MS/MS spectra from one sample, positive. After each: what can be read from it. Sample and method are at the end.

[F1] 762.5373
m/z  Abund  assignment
184.0729  1000  C5H15NO4P+
185.0762  468
186.0775  212
760.1490  54
125.0002  48  C2H6O4P+
Interpretation: Likely formula C40H76NO10P ([M+H]+, ion C40H77NO10P+). Class: Glycerophospholipids. Confidence 0.97. It comes off at 6.7 min.

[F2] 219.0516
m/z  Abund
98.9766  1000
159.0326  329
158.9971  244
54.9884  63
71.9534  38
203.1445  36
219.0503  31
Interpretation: Likely metal adduct ion. Confidence 0.60. It comes off at 7.0 min.

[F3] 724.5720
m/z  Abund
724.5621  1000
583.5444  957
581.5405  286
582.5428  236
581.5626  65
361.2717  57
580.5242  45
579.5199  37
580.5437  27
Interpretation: Tentative formulas, best first: C42H78NO8+ (score 0.41, explains 100%). It comes off at 7.2 min.

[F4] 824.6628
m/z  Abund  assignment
824.6514  1000  C48H91NO7P+ precursor
813.6814  203
184.0731  181  C5H15NO4P+
776.5947  41  C46H83NO6P+
652.5997  21  C44H78NO2+
185.0742  6
627.5273  6
683.5728  5
Interpretation: Ion formula probably C48H91NO7P+. Confidence 0.88. It comes off at 7.7 min.

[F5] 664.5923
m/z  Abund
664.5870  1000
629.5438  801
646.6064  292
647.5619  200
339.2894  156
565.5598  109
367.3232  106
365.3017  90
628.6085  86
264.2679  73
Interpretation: Composition C41H78NO5+; not identified further. It comes off at 8.1 min.

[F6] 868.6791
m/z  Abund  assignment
868.6736  1000  C48H96NNaO8P+ precursor
810.5969  210  C44H86NNaO8P+
838.6774  126
184.0728  97
837.6848  78
839.6882  14
778.6188  13
821.6785  11
822.7036  11
453.3508  11
Interpretation: A weak lead: PC 40:0, C48H96NO8P, [M+Na]+. Confidence 0.56. It comes off at 8.2 min.

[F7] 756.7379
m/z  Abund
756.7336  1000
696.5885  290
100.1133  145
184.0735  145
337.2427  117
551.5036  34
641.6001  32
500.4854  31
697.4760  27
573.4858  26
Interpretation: Low-mass fragments fit 100.1133 C6H14N+. It comes off at 9.3 min.

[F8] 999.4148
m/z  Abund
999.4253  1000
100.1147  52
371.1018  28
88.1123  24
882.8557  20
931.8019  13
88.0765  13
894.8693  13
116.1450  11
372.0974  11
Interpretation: Low-mass fragments fit 116.1450 C7H18N+, 88.1123 C5H14N+, 88.0765 C4H10NO+. It comes off at 10.5 min.

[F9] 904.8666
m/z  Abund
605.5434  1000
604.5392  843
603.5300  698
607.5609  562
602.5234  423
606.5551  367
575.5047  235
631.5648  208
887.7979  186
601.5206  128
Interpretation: Ion formula probably C58H114NO5+. Another ion of the same compound would help confirm this. It comes off at 10.6 min.

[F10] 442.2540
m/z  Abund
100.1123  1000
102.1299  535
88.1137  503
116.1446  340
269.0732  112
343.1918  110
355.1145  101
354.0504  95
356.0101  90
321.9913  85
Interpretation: Low-mass fragments fit 116.1446 C7H18N+, 100.1123 C6H14N+, 88.1137 C5H14N+. It comes off at 11.9 min.

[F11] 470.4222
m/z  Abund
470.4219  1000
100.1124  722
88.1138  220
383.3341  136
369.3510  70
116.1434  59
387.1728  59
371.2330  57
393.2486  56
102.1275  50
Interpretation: Low-mass fragments fit 116.1434 C7H18N+, 102.1275 C6H16N+, 100.1124 C6H14N+. It comes off at 12.2 min.

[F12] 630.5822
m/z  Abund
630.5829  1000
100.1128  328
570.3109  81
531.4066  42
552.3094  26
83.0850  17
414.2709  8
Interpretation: Low-mass fragments fit 100.1128 C6H14N+, 83.0850 C6H11+. Tentative formulas, best first: C41H76NO3+ (score 0.34, explains 49%). It comes off at 12.8 min.

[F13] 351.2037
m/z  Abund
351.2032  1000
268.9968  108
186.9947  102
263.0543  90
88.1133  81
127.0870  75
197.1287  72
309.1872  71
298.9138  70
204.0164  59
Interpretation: Low-mass fragments fit 88.1133 C5H14N+. It comes off at 13.0 min.

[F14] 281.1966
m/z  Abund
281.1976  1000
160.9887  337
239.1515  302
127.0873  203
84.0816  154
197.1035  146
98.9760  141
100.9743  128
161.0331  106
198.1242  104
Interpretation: Neutral losses: C3H6 to 239.1515. Low-mass fragments fit 84.0816 C5H10N+. Possible markers: 84.0816 (lysine or pipecolate immonium). It comes off at 13.7 min.

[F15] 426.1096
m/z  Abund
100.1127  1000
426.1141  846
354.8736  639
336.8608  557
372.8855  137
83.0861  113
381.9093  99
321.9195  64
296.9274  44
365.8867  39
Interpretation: Low-mass fragments fit 100.1127 C6H14N+, 83.0861 C6H11+. It comes off at 13.9 min.

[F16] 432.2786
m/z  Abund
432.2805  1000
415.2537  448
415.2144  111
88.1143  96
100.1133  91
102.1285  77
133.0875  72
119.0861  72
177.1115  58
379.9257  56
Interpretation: Neutral losses: NH3 to 415.2537. Tentative formulas, best first: C22H42NO5S+ (score 0.57, explains 60%). Under C22H42NO5S+: main product ions: 415.2537 C22H39O5S+, 119.0861 C9H11+. It comes off at 14.0 min.

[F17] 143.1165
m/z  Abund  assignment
143.1185  1000  C7H15N2O+ precursor
101.1082  683  C5H13N2+
59.0630  437
84.0823  308  C5H10N+
102.0918  159  C5H12NO+
60.0475  55
125.1080  19
101.0344  18
55.0574  15
Interpretation: Likely formula C7H14N2O ([M+H]+, ion C7H15N2O+). Confidence 0.83. It comes off at 14.3 min.

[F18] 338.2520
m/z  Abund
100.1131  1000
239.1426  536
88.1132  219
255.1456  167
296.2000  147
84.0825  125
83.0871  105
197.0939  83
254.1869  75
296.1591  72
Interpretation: Low-mass fragments fit 100.1131 C6H14N+, 88.1132 C5H14N+, 83.0871 C6H11+. It comes off at 15.1 min.

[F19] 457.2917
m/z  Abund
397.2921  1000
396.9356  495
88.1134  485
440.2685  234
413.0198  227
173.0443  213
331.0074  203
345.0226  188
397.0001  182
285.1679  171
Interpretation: Low-mass fragments fit 88.1134 C5H14N+. It comes off at 15.8 min.

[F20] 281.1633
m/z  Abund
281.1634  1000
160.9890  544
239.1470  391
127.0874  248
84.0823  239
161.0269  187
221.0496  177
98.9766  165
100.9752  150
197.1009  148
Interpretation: Low-mass fragments fit 84.0823 C5H10N+. Possible markers: 84.0823 (lysine or pipecolate immonium). It comes off at 15.9 min.

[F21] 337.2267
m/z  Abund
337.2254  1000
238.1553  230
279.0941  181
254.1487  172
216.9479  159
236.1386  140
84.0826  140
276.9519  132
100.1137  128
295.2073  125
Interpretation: Low-mass fragments fit 100.1137 C6H14N+. It comes off at 17.3 min.

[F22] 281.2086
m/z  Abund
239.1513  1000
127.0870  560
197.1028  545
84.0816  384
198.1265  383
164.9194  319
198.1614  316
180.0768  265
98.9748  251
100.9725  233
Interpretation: Unknown. It comes off at 17.8 min.

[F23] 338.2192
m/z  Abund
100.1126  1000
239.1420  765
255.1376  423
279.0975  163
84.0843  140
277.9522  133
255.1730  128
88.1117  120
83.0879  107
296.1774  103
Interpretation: Low-mass fragments fit 100.1126 C6H14N+, 88.1117 C5H14N+. It comes off at 17.9 min.

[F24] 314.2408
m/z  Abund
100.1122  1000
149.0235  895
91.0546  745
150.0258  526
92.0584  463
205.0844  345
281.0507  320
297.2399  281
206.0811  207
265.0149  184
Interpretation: Low-mass fragments fit 100.1122 C6H14N+, 91.0546 C7H7+. Possible markers: 91.0546 (benzyl or tropylium). It comes off at 18.0 min.

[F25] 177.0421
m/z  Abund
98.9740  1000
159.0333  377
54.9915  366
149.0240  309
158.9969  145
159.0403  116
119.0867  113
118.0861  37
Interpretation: Likely metal adduct ion. Confidence 0.84. It comes off at 18.2 min.

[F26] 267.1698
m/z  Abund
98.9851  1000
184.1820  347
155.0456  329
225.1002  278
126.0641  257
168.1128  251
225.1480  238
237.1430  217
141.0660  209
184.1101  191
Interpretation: Unknown. It comes off at 19.5 min.

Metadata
Organism or sample type: Homo sapiens
Run details: method: reversed-phase LC-MS, positive mode, QTOF; treatment: peak exercise; clinical group: healthy control; material: plasma
Title: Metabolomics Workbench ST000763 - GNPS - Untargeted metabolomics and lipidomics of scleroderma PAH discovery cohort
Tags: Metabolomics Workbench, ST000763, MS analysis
